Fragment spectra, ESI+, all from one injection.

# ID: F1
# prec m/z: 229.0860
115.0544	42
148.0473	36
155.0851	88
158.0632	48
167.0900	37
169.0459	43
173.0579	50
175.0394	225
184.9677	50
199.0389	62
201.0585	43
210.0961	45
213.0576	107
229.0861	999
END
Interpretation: Composition C14H13O3+; not identified further. tR 3.5 min.

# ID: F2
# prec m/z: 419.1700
167.0435	178
167.0653	214
173.0602	527 = C11H9O2+
190.0621	276
205.0852	999 = C12H13O3+
217.0854	440 = C13H13O3+
235.0584	214 = C12H11O5+
235.0930	214
247.0952	193 = C14H15O4+
265.1064	687 = C14H17O5+
325.0396	185
369.6756	193
383.1442	276
401.1554	233 = C22H25O7+ (loss of H2O)
END
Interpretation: [M+H]+ of C22H26O8; best candidate, uncertain: syringaresinol, COc1cc(C2OCC3C(c4cc(OC)c(O)c(OC)c4)OCC23)cc(OC)c1O. tR 3.6 min.
Chance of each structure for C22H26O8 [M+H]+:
  0.57 syringaresinol, COc1cc(C2OCC3C(c4cc(OC)c(O)c(OC)c4)OCC23)cc(OC)c1O
  0.43 none of these

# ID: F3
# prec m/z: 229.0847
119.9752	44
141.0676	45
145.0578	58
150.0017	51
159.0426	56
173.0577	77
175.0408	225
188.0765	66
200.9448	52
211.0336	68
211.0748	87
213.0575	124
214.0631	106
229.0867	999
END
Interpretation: Composition C14H13O3+; not identified further. tR 3.5 min.

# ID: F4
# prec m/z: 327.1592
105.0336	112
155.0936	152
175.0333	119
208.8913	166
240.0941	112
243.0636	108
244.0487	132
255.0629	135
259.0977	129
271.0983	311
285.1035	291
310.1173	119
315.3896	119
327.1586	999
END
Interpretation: Ion formula probably C20H23O4+. tR 3.4 min.

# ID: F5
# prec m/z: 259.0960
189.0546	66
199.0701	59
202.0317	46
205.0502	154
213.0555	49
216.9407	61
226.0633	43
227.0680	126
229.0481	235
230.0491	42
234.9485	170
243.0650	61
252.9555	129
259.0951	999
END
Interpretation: Composition C15H15O4+; not identified further. tR 3.5 min.

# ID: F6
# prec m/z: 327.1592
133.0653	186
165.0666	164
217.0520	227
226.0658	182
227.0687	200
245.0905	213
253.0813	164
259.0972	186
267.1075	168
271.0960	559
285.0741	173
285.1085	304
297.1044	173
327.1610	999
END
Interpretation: C20H23O4+; most likely C20H22O4 as [M+H]+. No structure assigned. Some main peaks are unassigned, so the spectrum may be mixed. tR 3.7 min.

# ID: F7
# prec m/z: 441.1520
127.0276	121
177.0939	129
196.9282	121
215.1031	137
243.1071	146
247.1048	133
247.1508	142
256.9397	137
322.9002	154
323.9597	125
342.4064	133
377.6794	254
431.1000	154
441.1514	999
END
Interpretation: Composition C22H26NaO8+; not identified further. Another ion of the same compound would help confirm this. Some main peaks are unassigned, so the spectrum may be mixed. tR 3.6 min.

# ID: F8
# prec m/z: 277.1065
198.9340	63
213.0563	128
226.0652	90
229.0497	343 = C13H9O4+ (loss of C2H8O)
229.9966	81
230.0599	62
234.9495	427
235.9529	96
244.0721	76
252.9628	196
259.0951	999 = C15H15O4+ (loss of H2O)
260.1021	253
275.0703	100
277.1083	242 = C15H17O5+ precursor
END
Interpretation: C15H17O5+; most likely C15H16O5 as [M+H]+. No structure assigned. tR 3.5 min.
Chance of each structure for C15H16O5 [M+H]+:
  0.20 Ascochitine, CCC(C)c1occ2c(O)c(C(=O)O)c(=O)cc-2c1C
  0.04 6-(1-hydroxypropyl)-5,8-dimethoxynaphthalene-1,4-dione, CCC(O)c1cc(OC)c2c(c1OC)C(=O)C=CC2=O
  0.76 none of these

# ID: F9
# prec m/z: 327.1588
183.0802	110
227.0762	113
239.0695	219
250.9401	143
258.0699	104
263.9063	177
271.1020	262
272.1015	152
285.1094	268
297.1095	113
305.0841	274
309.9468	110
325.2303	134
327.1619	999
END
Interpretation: Mass differences fit C3H6 to 285.1094. tR 3.5 min.

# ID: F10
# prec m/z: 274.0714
84.9594	13
202.0562	12
203.0582	27
218.0710	11
228.0665	18 = C13H10NO3+ (loss of CH2O2)
230.0455	26 = C12H8NO4+ (loss of C2H4O)
231.0523	193
234.9498	36
241.0392	17
252.9663	25
256.0627	39
259.0463	45
259.0977	14
274.0708	999 = C14H12NO5+ precursor
END
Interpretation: C14H12NO5+; most likely C14H11NO5 as [M+H]+. No structure assigned. tR 3.5 min.

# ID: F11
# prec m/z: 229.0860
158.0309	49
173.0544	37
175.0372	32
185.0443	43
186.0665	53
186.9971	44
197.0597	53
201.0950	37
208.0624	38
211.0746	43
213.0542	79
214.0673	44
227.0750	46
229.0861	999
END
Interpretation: Composition C14H13O3+; not identified further. tR 3.5 min.

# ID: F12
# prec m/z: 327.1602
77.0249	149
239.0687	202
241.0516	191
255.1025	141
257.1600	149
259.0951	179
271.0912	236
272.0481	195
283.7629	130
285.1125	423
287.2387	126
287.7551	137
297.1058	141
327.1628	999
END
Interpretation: Mass differences fit C3H6 to 285.1125, C5H8 to 259.0951. tR 3.5 min.

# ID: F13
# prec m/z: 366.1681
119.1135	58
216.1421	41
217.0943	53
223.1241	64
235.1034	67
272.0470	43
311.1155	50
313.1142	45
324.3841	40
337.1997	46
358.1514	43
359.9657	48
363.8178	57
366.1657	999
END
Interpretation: Ion formula probably C20H25NNaO4+. Another ion of the same compound would help confirm this. tR 3.7 min.

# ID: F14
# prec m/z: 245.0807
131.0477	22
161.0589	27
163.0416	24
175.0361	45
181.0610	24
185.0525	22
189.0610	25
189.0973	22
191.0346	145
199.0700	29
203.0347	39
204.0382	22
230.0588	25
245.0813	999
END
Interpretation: Composition C14H13O4+; not identified further. tR 3.8 min.

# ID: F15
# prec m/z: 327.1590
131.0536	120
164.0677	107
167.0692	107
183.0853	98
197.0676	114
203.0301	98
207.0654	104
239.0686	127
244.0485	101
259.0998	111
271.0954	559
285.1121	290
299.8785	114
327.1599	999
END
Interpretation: Composition C20H23O4+; not identified further. tR 3.7 min.

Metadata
Source: Citrus sinensis
Acquired on: maXis 4G
Preparation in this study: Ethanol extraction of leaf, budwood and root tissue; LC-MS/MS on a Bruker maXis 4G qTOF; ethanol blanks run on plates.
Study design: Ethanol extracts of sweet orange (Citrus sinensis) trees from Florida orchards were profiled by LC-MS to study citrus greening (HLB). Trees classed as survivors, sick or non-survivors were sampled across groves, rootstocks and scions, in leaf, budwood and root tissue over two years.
Sample metadata: genotype: rootstock Swingle; disease rating: 1; strain: Hamlin scion; setting: orchard grove; extract: ethanol; material: Roots; health: Survivor
Dataset: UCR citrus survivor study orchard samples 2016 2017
